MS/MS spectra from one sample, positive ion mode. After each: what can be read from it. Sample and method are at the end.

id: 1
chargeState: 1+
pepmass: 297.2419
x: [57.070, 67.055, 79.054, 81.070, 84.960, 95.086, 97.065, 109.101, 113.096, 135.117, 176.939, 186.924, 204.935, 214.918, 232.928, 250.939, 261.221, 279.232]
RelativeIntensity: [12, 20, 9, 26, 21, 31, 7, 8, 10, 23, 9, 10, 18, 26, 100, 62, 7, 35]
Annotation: Neutral losses: H2O to 279.232. Ion formula C18H33O3+; adduct and structure open. Much of the strong signal is not assigned to this ion. Eluted at 492 s.

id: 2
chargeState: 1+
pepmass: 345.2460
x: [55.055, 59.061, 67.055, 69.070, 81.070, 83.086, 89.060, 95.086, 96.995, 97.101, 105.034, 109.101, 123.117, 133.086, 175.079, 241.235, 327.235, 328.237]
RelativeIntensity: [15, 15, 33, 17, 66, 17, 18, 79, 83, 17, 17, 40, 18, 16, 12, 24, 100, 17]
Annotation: Neutral losses: H2O to 327.235. No confident formula. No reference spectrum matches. Eluted at 485 s.

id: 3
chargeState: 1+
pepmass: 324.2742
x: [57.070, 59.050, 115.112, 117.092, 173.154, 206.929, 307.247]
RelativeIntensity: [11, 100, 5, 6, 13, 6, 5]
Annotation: Fragment formulas: 173.154 C10H21O2+, 59.050 C3H7O+. C16H38NO5+; most likely C16H34O5 as [M+NH4]+. No structure assigned. Likely class: Organooxygen compounds. (p = 0.97). Eluted at 487 s.
Chance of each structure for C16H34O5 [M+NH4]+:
  CCCCOCC(C)OCC(C)OCC(C)OCC(C)O: 0.30
  3-[3-[3-(3-butoxypropoxy)propoxy]propoxy]propan-1-ol, CCCCOCCCOCCCOCCCOCCCO: 0.21
  2-[2-[2-(2-butoxypropoxy)propoxy]propoxy]propan-1-ol, CCCCOC(C)COC(C)COC(C)COC(C)CO: 0.07
  not listed: 0.42

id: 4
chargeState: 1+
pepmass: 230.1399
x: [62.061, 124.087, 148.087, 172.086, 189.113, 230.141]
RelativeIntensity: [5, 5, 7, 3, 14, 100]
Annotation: Best ion formula, uncertain: C12H16N5+. The call may need more than this one scan. (p = 0.84). Eluted at 482 s.

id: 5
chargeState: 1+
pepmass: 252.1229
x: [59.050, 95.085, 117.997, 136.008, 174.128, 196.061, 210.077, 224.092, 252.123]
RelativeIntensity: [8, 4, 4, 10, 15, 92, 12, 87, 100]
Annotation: Neutral losses: C2H4 to 224.092, C3H6 to 210.077, C4H8 to 196.061. Likely CCOC(=O)c1cc(C(=O)OCC)c(C)nc1C (C13H17NO4, [M+H]+). Likely class: Pyridines and derivatives. (p = 0.71). Eluted at 479 s.
Chance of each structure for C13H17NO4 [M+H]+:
  CCOC(=O)c1cc(C(=O)OCC)c(C)nc1C: 0.71
  diethyl 2-ethylpyridine-3,5-dicarboxylate, CCOC(=O)c1cnc(CC)c(C(=O)OCC)c1: 0.08
  not listed: 0.21

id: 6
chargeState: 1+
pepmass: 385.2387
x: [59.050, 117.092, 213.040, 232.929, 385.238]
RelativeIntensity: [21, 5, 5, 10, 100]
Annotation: Best ion formula, uncertain: C24H33O4+. (p = 0.51). Eluted at 475 s.

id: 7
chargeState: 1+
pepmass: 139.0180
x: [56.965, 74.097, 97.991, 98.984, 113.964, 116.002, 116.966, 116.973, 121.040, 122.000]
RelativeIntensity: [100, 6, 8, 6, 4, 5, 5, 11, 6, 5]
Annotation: Likely inorganic or metal-containing ion. (p = 0.80). Eluted at 475 s.

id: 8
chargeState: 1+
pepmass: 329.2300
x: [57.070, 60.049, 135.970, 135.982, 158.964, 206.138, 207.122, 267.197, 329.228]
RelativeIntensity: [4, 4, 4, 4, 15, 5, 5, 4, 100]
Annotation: Ion formula C16H34NaO5+; adduct and structure open. Another ion of the same compound would help confirm this. Eluted at 484 s.

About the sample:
MS platform: Q-Exactive plus
Run type: blank
Dataset: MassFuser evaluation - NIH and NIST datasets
